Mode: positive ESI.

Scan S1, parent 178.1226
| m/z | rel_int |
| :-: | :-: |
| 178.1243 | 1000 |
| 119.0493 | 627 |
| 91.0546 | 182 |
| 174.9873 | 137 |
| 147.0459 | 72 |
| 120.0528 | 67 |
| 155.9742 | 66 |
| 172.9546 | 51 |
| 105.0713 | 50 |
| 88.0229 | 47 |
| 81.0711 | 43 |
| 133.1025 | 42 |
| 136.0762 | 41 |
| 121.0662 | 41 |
Mass differences fit C3H9N to 119.0493. Low-mass fragments fit 136.0762 C8H10NO+, 91.0546 C7H7+. Often a marker: 91.0546 (benzyl or tropylium); isomers are possible. Formula candidates: C11H16NO+, score 0.09. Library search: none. tR 68 s.

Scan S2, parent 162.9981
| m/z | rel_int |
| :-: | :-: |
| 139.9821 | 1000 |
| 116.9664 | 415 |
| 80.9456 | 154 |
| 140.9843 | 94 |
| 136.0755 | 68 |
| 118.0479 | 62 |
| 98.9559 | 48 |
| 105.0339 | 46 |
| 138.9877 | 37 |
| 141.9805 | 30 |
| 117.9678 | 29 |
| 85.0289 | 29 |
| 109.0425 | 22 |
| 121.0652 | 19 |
Likely inorganic or metal-containing ion. tR 60 s.

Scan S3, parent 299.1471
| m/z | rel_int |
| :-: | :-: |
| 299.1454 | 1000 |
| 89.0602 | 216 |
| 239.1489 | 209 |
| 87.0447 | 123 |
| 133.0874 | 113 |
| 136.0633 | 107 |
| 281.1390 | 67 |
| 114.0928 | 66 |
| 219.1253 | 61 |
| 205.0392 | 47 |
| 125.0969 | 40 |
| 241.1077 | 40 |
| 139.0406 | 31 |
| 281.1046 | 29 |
Low-mass fragments fit 125.0969 C8H13O+, 89.0602 C4H9O2+, 87.0447 C4H7O2+. Often a marker: 89.0602 (polyethylene glycol unit); isomers are possible. Formula: undetermined. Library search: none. tR 60 s.

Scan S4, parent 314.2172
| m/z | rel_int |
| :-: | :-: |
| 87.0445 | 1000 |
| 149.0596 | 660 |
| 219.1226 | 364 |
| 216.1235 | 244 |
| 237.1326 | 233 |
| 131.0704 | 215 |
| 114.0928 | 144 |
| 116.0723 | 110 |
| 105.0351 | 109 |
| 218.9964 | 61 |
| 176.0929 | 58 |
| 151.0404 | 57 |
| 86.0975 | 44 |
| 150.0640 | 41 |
Best ion formula, uncertain: C13H32NO7+. A better scan would help confirm this. tR 66 s.

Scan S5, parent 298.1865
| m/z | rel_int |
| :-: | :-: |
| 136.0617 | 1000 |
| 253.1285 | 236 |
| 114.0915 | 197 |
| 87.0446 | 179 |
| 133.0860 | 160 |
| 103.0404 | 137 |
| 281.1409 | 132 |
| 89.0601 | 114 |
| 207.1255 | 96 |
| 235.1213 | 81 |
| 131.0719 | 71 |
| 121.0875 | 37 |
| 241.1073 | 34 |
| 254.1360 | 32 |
Mass differences fit C2H7N to 253.1285. Best ion formula, uncertain: C12H28NO7+. A better scan would help confirm this. tR 65 s.

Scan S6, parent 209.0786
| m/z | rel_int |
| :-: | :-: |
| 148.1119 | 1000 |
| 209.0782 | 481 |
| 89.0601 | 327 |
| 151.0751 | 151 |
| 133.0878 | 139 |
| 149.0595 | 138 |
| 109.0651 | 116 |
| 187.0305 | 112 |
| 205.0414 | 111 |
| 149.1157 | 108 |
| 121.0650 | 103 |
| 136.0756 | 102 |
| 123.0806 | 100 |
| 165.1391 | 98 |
Best ion formula, uncertain: C9H14NaO4+. A better scan would help confirm this. Much of the strong signal is not assigned to this ion. tR 67 s.

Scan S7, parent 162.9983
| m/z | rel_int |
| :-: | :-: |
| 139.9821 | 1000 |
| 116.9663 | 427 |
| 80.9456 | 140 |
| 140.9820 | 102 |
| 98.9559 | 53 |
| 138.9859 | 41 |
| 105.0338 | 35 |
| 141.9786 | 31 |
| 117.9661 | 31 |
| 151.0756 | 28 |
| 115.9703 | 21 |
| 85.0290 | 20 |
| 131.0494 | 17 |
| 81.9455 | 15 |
Likely inorganic or metal-containing ion. tR 66 s.

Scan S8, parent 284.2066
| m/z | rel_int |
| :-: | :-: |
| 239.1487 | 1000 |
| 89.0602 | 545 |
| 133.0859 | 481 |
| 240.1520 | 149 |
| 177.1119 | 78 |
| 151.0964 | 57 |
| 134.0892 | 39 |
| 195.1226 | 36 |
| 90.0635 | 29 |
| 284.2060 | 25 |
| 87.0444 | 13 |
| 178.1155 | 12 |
Mass differences fit C2H7N to 239.1487. [M+NH4]+ of C12H26O6; best candidate, uncertain: 3,6,9,12,15-Pentaoxaheptadecan-1-ol, CCOCCOCCOCCOCCOCCO. Likely class: Organooxygen compounds. tR 63 s.
Candidates for C12H26O6 [M+NH4]+, with the chance of each: 0.55 3,6,9,12,15-Pentaoxaheptadecan-1-ol, CCOCCOCCOCCOCCOCCO; 0.45 other

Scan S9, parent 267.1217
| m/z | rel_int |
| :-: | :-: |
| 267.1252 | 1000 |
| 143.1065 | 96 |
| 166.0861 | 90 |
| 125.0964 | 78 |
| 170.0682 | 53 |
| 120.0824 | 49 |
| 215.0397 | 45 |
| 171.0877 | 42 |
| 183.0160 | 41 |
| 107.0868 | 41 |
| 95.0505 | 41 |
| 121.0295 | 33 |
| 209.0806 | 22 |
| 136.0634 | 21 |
Low-mass fragments fit 171.0877 C6H11N4O2+, 125.0964 C8H13O+. Formula: undetermined. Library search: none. tR 60 s.

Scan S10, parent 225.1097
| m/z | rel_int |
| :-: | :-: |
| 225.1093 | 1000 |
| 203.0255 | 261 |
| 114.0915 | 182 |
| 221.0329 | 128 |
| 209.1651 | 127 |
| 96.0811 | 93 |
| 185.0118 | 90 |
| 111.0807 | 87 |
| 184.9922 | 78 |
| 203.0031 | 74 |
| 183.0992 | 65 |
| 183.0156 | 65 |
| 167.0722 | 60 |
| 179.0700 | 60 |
Mass differences fit C2H2O to 183.0992. Main product ions: 183.0992 C8H16NaO3+, 111.0807 C7H11O+. Best ion formula, uncertain: C10H18NaO4+. tR 58 s.

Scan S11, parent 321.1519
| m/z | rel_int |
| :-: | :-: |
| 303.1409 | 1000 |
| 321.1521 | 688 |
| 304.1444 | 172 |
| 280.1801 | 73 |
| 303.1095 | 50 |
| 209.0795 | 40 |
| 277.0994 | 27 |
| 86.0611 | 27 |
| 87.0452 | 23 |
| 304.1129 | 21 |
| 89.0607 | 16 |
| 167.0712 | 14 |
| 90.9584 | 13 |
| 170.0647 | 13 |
Mass differences fit H2O to 303.1409. Formula candidates: C18H25O3S+, score 0.08. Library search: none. tR 68 s.

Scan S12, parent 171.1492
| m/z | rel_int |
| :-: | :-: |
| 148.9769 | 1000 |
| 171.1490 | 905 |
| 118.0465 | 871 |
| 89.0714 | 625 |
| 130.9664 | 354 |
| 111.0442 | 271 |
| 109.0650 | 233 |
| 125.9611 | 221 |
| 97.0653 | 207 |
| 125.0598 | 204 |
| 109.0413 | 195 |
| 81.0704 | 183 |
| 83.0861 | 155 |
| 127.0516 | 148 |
Best ion formula, uncertain: C9H19N2O+. The call may need more than this one scan. Much of the strong signal is not assigned to this ion. tR 62 s.

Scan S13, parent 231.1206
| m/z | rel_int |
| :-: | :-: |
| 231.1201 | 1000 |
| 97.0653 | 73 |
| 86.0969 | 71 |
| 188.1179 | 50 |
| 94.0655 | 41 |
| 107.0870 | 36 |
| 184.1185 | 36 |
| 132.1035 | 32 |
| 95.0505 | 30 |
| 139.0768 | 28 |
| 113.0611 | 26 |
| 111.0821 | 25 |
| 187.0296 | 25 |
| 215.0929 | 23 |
Low-mass fragments fit 94.0655 C6H8N+, 86.0969 C5H12N+. Often a marker: 86.0969 (leucine or isoleucine immonium); isomers are possible. Formula: undetermined. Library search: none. tR 63 s.

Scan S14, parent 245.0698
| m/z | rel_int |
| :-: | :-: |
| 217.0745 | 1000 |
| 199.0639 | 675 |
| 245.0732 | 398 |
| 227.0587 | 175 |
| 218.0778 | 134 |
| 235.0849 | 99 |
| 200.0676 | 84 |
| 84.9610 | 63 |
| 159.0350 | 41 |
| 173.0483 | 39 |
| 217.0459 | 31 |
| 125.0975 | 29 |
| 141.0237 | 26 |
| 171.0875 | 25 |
Likely metal adduct ion. tR 59 s.

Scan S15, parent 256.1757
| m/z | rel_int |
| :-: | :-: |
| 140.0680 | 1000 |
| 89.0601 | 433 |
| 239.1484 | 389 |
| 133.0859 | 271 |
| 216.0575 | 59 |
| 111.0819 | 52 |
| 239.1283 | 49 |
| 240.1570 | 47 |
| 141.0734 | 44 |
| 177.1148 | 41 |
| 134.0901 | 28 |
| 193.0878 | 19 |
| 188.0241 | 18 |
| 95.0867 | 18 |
Mass differences fit NH3 to 239.1484. Best ion formula, uncertain: C10H26NO6+. This ion alone may not settle the call. tR 68 s.

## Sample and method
Source given for the study: environmental samples
Instrument: Q Exactive
Extract: 50% ethanol swab
Setting: roommates apartment
Material: surface swab
Study: MS Human Habitat Group 4
